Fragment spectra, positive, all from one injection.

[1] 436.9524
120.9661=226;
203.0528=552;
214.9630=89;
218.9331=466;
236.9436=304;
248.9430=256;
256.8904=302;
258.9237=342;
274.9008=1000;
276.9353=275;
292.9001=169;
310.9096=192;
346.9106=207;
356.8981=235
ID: Reads as inorganic or metal-containing ion. RT = 0.4 min

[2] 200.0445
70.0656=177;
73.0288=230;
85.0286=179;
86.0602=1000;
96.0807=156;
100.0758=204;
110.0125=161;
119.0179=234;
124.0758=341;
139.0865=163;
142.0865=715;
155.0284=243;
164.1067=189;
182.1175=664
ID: No annotation. RT = 0.4 min

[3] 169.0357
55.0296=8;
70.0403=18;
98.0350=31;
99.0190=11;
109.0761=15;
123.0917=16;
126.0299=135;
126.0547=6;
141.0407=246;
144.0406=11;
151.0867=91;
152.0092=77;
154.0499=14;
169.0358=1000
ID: [M+H]+ of C5H4N4O3, probably Uric acid, O=c1[nH]c(=O)c2[nH]c(O)nc2[nH]1. RT = 0.4 min.
Fragment ions: 169.0358: C5H5N4O3+ (precursor); 141.0407: C4H5N4O2+ (loss of CO); 126.0299: C4H4N3O2+ (loss of HNCO); 99.0190: C3H3N2O2+ (loss of C2H2N2O); 98.0350: C3H4N3O+ (loss of C2HNO2)
Structure candidates for C5H4N4O3 [M+H]+, most likely first: 0.87 Uric acid, O=c1[nH]c(=O)c2[nH]c(O)nc2[nH]1; 0.04 2,4-dihydro-1H-pyrazolo[4,3-d]pyrimidine-3,5,7-trione, O=c1[nH]c(=O)c2[nH][nH]c(=O)c2[nH]1; 0.09 not listed

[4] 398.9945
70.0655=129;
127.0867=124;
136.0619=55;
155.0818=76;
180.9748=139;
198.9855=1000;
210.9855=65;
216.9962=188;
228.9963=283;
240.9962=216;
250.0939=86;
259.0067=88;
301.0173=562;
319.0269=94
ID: Losses from the precursor: H3PO4 to 301.0173. Small ions: 155.0818 C7H11N2O2+, 136.0619 C5H6N5+, 127.0867 C6H11N2O+, 70.0655 C4H8N+. RT = 0.4 min

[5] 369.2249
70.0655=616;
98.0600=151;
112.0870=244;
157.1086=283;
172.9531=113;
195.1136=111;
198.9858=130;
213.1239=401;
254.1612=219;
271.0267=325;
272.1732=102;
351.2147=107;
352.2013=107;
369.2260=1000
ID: Likely H-arg-pro-pro-oh sulfate salt, NC(N)=NCCCC(N)C(=O)N1CCCC1C(=O)N1CCCC1C(=O)O or a close isomer (C16H28N6O4, [M+H]+). RT = 0.4 min.
Fragment ions: 369.2260: C16H29N6O4+ (precursor); 351.2147: C16H27N6O3+ (loss of H2O); 254.1612: C11H20N5O2+ (loss of C5H9NO2); 213.1239: C10H17N2O3+ (loss of C6H12N4O); 195.1136: C10H15N2O2+ (loss of C6H14N4O2); 157.1086: C6H13N4O+; 112.0870: C5H10N3+; 98.0600: C5H8NO+; 70.0655: C4H8N+
Structure candidates for C16H28N6O4 [M+H]+, most likely first: 0.72 H-arg-pro-pro-oh sulfate salt, NC(N)=NCCCC(N)C(=O)N1CCCC1C(=O)N1CCCC1C(=O)O; 0.28 not listed

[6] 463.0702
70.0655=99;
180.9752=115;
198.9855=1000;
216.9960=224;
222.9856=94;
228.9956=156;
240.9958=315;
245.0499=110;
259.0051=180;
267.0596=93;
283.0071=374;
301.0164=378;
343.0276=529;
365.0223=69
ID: Losses from the precursor: C6H10O5 to 301.0164, C6H12O6 to 283.0071. Small ions: 70.0655 C4H8N+. RT = 0.4 min

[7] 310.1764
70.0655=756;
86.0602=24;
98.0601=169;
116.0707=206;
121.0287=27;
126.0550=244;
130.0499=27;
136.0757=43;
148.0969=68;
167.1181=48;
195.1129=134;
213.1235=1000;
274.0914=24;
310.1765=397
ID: Likely Pro-Pro-Pro, O=C(O)C1CCCN1C(=O)C1CCCN1C(=O)C1CCCN1 or a close isomer (C15H23N3O4, [M+H]+). RT = 0.4 min.
Fragment ions: 310.1765: C15H24N3O4+ (precursor); 213.1235: C10H17N2O3+ (loss of C5H7NO); 195.1129: C10H15N2O2+ (loss of C5H9NO2); 167.1181: C9H15N2O+ (loss of C6H9NO3); 148.0969: C6H14NO3+ (loss of C9H10N2O); 136.0757: C8H10NO+ (loss of C7H14N2O3); 126.0550: C6H8NO2+ (loss of C9H16N2O2); 116.0707: C5H10NO2+ (loss of C10H14N2O2); 98.0601: C5H8NO+; 70.0655: C4H8N+
Structure candidates for C15H23N3O4 [M+H]+, most likely first: 0.78 Pro-Pro-Pro, O=C(O)C1CCCN1C(=O)C1CCCN1C(=O)C1CCCN1; 0.22 not listed

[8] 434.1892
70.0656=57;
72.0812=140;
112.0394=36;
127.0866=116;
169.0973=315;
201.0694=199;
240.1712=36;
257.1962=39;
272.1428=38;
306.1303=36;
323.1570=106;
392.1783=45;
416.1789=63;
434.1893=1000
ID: C17H32N5O4S2+; most likely C17H31N5O4S2 as [M+H]+. No structure assigned. RT = 0.4 min.
Fragment ions: 434.1893: C17H32N5O4S2+ (precursor); 416.1789: C17H30N5O3S2+ (loss of H2O); 392.1783: C15H30N5O3S2+ (loss of C2H2O); 323.1570: C12H27N4O2S2+ (loss of C5H5NO2); 306.1303: C12H24N3O2S2+ (loss of C5H8N2O2); 272.1428: C12H22N3O2S+ (loss of C5H10N2O2S); 240.1712: C12H22N3O2+ (loss of C5H10N2O2S2); 169.0973: C8H13N2O2+; 127.0866: C6H11N2O+; 112.0394: C5H6NO2+; 72.0812: C4H10N+; 70.0656: C4H8N+

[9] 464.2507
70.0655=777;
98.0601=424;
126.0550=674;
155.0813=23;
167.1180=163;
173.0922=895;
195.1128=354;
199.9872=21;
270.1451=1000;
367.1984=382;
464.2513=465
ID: Likely O=C(O)CNC(=O)C1CCCN1C(=O)C1CCCN1C(=O)C1CCCN1C(=O)C1CCCN1 or a close isomer (C22H33N5O6, [M+H]+). RT = 0.4 min.
Fragment ions: 464.2513: C22H34N5O6+ (precursor); 367.1984: C17H27N4O5+ (loss of C5H7NO); 270.1451: C12H20N3O4+ (loss of C10H14N2O2); 195.1128: C10H15N2O2+; 173.0922: C7H13N2O3+; 167.1180: C9H15N2O+; 126.0550: C6H8NO2+; 98.0601: C5H8NO+; 70.0655: C4H8N+
Structure candidates for C22H33N5O6 [M+H]+, most likely first: 0.74 O=C(O)CNC(=O)C1CCCN1C(=O)C1CCCN1C(=O)C1CCCN1C(=O)C1CCCN1; 0.26 not listed

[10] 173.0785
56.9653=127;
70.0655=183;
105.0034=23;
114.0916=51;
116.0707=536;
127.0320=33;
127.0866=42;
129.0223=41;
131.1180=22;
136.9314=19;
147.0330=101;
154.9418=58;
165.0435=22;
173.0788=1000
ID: Small ions: 127.0866 C6H11N2O+, 116.0707 C5H10NO2+, 70.0655 C4H8N+. RT = 0.4 min

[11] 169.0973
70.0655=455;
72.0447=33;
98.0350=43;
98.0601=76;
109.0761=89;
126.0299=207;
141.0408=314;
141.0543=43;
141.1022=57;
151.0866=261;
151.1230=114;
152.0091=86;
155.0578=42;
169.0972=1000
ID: C8H13N2O2+; most likely C8H12N2O2 as [M+H]+. No structure assigned. RT = 0.5 min.
Fragment ions: 169.0972: C8H13N2O2+ (precursor); 151.0866: C8H11N2O+ (loss of H2O); 141.1022: C7H13N2O+ (loss of CO); 109.0761: C6H9N2+ (loss of C2H4O2); 98.0601: C5H8NO+ (loss of C3H5NO); 72.0447: C3H6NO+ (loss of C5H7NO); 70.0655: C4H8N+ (loss of C4H5NO2)
Structure candidates for C8H12N2O2 [M+H]+, most likely first: 0.44 Cyclo(-Ala-Pro), CC1N=C(O)C2CCCN2C1=O; 0.56 not listed

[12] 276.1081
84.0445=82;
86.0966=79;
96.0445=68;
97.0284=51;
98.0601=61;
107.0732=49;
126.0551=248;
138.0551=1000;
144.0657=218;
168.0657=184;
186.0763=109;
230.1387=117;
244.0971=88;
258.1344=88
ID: [M+H-H2O]+ of C11H19NO8, probably N-Acetylmuramic Acid, CC(=O)NC1C(O)OC(CO)C(O)C1OC(C)C(=O)O. RT = 0.5 min.
Fragment ions: 186.0763: C8H12NO4+ (loss of C3H6O3); 168.0657: C8H10NO3+ (loss of C3H8O4); 144.0657: C6H10NO3+ (loss of C5H8O4); 138.0551: C7H8NO2+ (loss of C4H10O5); 126.0551: C6H8NO2+ (loss of C5H10O5); 98.0601: C5H8NO+ (loss of C6H10O6); 97.0284: C5H5O2+ (loss of C6H13NO5); 96.0445: C5H6NO+ (loss of C6H12O6); 86.0966: C5H12N+ (loss of C6H6O7); 84.0445: C4H6NO+ (loss of C7H12O6)
Structure candidates, most likely first: 0.74 N-Acetylmuramic Acid, CC(=O)NC1C(O)OC(CO)C(O)C1OC(C)C(=O)O as [M+H-H2O]+; 0.13 CC(O)=NC1C2OCC(O2)C(O)C1OC(C)C(=O)O as [M+H]+; 0.13 not listed

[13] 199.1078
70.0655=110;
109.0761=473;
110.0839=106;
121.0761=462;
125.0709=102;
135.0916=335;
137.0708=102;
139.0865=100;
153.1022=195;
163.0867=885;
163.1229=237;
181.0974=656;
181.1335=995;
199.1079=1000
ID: C9H15N2O3+; most likely C9H14N2O3 as [M+H]+. No structure assigned. RT = 0.5 min.
Fragment ions: 199.1079: C9H15N2O3+ (precursor); 181.0974: C9H13N2O2+ (loss of H2O); 163.0867: C9H11N2O+ (loss of 2 H2O); 153.1022: C8H13N2O+ (loss of CH2O2); 139.0865: C7H11N2O+ (loss of C2H4O2); 137.0708: C7H9N2O+ (loss of C2H6O2); 135.0916: C8H11N2+ (loss of CH2O2 + H2O); 125.0709: C6H9N2O+ (loss of C3H6O2); 121.0761: C7H9N2+ (loss of C2H6O3); 109.0761: C6H9N2+ (loss of C3H6O3); 70.0655: C4H8N+ (loss of C5H7NO3)
Structure candidates for C9H14N2O3 [M+H]+, most likely first: 0.26 2-Methyl-3-(2',3',4'-trihydroxybutyl)pyrazine, Cc1nccnc1CC(O)C(O)CO; 0.22 4-(6-methylpyrazin-2-yl)butane-1,2,3-triol, Cc1cncc(CC(O)C(O)CO)n1; 0.52 not listed

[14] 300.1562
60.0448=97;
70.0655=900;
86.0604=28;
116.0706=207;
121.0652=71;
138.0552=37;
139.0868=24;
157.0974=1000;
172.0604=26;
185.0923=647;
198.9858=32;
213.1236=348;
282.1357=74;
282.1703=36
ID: Likely Ser-Pro-Pro, NC(CO)C(=O)N1CCCC1C(=O)N1CCCC1C(=O)O or a close isomer (C13H21N3O5, [M+H]+). Likely class: Polypeptides. RT = 0.5 min.
Fragment ions: 213.1236: C10H17N2O3+ (loss of C3H5NO2); 185.0923: C8H13N2O3+ (loss of C5H9NO2); 157.0974: C7H13N2O2+ (loss of C6H9NO3); 121.0652: C8H9O+ (loss of C5H13N3O4); 116.0706: C5H10NO2+ (loss of C8H12N2O3); 70.0655: C4H8N+; 60.0448: C2H6NO+
Structure candidates for C13H21N3O5 [M+H]+, most likely first: 0.75 Ser-Pro-Pro, NC(CO)C(=O)N1CCCC1C(=O)N1CCCC1C(=O)O; 0.25 not listed

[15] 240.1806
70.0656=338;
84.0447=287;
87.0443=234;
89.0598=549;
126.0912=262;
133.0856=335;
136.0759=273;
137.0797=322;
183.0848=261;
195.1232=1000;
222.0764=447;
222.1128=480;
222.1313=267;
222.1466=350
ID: Composition C10H26NO5+; not identified further. A better scan would help confirm this. RT = 0.5 min.
Fragment ions: 195.1232: C8H19O5+ (loss of C2H7N); 89.0598: C4H9O2+ (loss of C6H17NO3); 87.0443: C4H7O2+ (loss of C6H19NO3)

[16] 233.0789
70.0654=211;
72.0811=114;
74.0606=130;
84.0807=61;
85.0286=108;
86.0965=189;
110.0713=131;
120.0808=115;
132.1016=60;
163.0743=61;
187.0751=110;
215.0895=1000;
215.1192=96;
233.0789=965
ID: Small ions: 110.0713 C5H8N3+, 86.0965 C5H12N+, 85.0286 C4H5O2+, 84.0807 C5H10N+, 74.0606 C3H8NO+, 72.0811 C4H10N+, 70.0654 C4H8N+. RT = 0.5 min

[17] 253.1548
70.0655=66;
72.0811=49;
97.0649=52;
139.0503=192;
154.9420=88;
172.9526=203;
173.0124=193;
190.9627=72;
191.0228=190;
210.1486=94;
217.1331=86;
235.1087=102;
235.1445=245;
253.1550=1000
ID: Losses from the precursor: H2O to 235.1445, 2 H2O to 217.1331, HNCO to 210.1486. Small ions: 139.0503 C6H7N2O2+, 97.0649 C6H9O+, 72.0811 C4H10N+, 70.0655 C4H8N+. RT = 0.5 min

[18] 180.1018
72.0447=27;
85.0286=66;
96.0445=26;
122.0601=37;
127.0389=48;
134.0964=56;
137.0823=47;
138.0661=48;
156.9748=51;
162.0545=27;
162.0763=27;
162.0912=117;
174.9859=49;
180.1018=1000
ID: Losses from the precursor: H2O to 162.0912, CH2O2 to 134.0964. Ranked ion formulas (unconfirmed): C10H14NO2+, score 0.85. The first would be C10H13NO2 as [M+H]+. If C10H14NO2+: main product ions: 162.0912 C10H12NO+, 134.0964 C9H12N+, 122.0601 C7H8NO+, 96.0445 C5H6NO+, 85.0286 C4H5O2+, 72.0447 C3H6NO+. RT = 0.5 min

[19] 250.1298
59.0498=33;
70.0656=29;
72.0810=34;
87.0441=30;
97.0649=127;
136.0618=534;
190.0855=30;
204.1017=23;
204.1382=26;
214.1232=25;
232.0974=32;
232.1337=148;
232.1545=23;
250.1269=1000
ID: Ranked ion formulas (unconfirmed): C11H16N5O2+, score 0.80. If C11H16N5O2+: fragment formulas: 136.0618 C5H6N5+, 97.0649 C6H9O+, 87.0441 C4H7O2+, 72.0810 C4H10N+, 70.0656 C4H8N+, 59.0498 C3H7O+. RT = 0.5 min

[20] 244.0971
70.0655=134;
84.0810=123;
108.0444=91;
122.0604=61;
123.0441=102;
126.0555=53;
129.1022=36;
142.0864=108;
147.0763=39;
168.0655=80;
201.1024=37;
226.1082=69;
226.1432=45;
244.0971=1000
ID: Tentative composition C14H14NO3+. RT = 0.5 min

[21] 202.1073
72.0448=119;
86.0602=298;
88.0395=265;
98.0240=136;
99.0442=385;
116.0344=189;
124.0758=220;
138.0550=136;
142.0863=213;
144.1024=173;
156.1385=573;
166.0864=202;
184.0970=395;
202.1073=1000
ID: Composition C9H16NO4+; not identified further. RT = 0.5 min.
Fragment ions: 202.1073: C9H16NO4+ (precursor); 184.0970: C9H14NO3+ (loss of H2O); 166.0864: C9H12NO2+ (loss of 2 H2O); 144.1024: C7H14NO2+ (loss of C2H2O2); 142.0863: C7H12NO2+ (loss of C2H4O2); 138.0550: C7H8NO2+ (loss of C2H8O2); 124.0758: C7H10NO+ (loss of C2H6O3); 116.0344: C4H6NO3+ (loss of C5H10O); 99.0442: C5H7O2+ (loss of C4H9NO2); 98.0240: C4H4NO2+ (loss of C5H12O2); 88.0395: C3H6NO2+ (loss of C6H10O2); 86.0602: C4H8NO+ (loss of C5H8O3); 72.0448: C3H6NO+ (loss of C6H10O3)

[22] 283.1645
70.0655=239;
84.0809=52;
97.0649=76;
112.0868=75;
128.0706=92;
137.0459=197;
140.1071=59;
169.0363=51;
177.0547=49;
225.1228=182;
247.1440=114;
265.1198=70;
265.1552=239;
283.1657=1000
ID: Losses from the precursor: H2O to 265.1552, 2 H2O to 247.1440. Small ions: 140.1071 C8H14NO+, 128.0706 C6H10NO2+, 112.0868 C5H10N3+, 97.0649 C6H9O+, 84.0809 C5H10N+, 70.0655 C4H8N+. RT = 0.5 min

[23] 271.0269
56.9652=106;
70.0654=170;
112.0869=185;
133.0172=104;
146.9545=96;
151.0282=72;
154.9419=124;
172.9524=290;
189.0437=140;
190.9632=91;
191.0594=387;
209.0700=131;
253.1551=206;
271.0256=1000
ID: Small ions: 70.0654 C4H8N+. RT = 0.6 min

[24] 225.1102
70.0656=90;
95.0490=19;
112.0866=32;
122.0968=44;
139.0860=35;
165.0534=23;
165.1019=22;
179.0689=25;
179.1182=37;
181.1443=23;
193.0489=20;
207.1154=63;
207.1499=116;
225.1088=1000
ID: Losses from the precursor: C2H6O to 179.0689. Small ions: 122.0968 C8H12N+, 112.0866 C5H10N3+, 95.0490 C6H7O+, 70.0656 C4H8N+. RT = 0.6 min

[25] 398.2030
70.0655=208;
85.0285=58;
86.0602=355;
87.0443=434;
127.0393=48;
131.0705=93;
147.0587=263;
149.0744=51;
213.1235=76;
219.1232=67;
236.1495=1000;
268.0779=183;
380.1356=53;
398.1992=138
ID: Tentative composition C17H28N5O6+. A better scan would help confirm this. RT = 0.6 min.
Fragment ions: 398.1992: C17H28N5O6+ (precursor); 236.1495: C10H22NO5+ (loss of C7H6N4O); 219.1232: C10H19O5+ (loss of C7H9N5O); 213.1235: C10H17N2O3+ (loss of C7H11N3O3); 131.0705: C6H11O3+; 127.0393: C6H7O3+; 87.0443: C4H7O2+; 86.0602: C4H8NO+; 85.0285: C4H5O2+; 70.0655: C4H8N+
Structure candidates for C17H27N5O6 [M+H]+, most likely first: 0.12 NC(=O)CCC(N)C(=O)NCC(=O)N1CCCC1C(=O)N1CCCC1C(=O)O (in silico); 0.88 not listed

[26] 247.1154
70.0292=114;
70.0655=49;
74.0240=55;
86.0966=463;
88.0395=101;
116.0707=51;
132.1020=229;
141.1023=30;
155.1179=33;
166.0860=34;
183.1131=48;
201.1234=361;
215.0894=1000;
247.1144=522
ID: Losses from the precursor: CH4O to 215.0894. Small ions: 116.0707 C5H10NO2+, 88.0395 C3H6NO2+, 86.0966 C5H12N+, 74.0240 C2H4NO2+, 70.0292 C3H4NO+. RT = 0.6 min

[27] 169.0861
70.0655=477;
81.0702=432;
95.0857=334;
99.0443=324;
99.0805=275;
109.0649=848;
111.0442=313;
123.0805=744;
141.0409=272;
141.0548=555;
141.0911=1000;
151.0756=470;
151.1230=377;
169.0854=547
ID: Losses from the precursor: CO to 141.0911, C2H4 to 141.0548, CH2O2 to 123.0805, C2H4O2 to 109.0649. Small ions: 151.0756 C9H11O2+, 141.0911 C8H13O2+, 141.0548 C7H9O3+, 123.0805 C8H11O+, 111.0442 C6H7O2+, 109.0649 C7H9O+, 99.0805 C6H11O+, 99.0443 C5H7O2+, 95.0857 C7H11+, 81.0702 C6H9+. RT = 0.6 min

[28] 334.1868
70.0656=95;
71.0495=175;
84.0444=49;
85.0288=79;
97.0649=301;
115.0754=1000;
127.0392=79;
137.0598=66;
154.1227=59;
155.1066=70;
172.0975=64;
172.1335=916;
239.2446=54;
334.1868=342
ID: Tentative composition C15H28NO7+. RT = 0.6 min.
Fragment ions: 334.1868: C15H28NO7+ (precursor); 172.1335: C9H18NO2+ (loss of C6H10O5); 172.0975: C8H14NO3+ (loss of C7H14O4); 155.1066: C9H15O2+ (loss of C6H13NO5); 154.1227: C9H16NO+ (loss of C6H12O6); 137.0598: C8H9O2+ (loss of C7H19NO5); 127.0392: C6H7O3+; 115.0754: C6H11O2+; 97.0649: C6H9O+; 85.0288: C4H5O2+; 84.0444: C4H6NO+; 71.0495: C4H7O+; 70.0656: C4H8N+

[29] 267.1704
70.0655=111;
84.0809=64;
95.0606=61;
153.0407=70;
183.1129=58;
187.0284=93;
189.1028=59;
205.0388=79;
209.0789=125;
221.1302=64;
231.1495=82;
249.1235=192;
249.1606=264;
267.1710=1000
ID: Tentative composition C14H23N2O3+. RT = 0.6 min.
Fragment ions: 267.1710: C14H23N2O3+ (precursor); 249.1606: C14H21N2O2+ (loss of H2O); 231.1495: C14H19N2O+ (loss of 2 H2O); 189.1028: C11H13N2O+ (loss of C3H10O2); 183.1129: C9H15N2O2+ (loss of C5H8O); 95.0606: C5H7N2+ (loss of C9H16O3); 84.0809: C5H10N+ (loss of C9H13NO3); 70.0655: C4H8N+ (loss of C10H15NO3)

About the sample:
Source: Homo sapiens
Mass spectrometer: Q Exactive
Material: saliva swab
Method: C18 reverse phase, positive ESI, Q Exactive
Clinical group: Staphylococcus aureus device infection
Extract: methanol-water (4:1)
Treatment: bacteriophage therapy with antibiotics
Time: day 25
Study: Bacteriophage
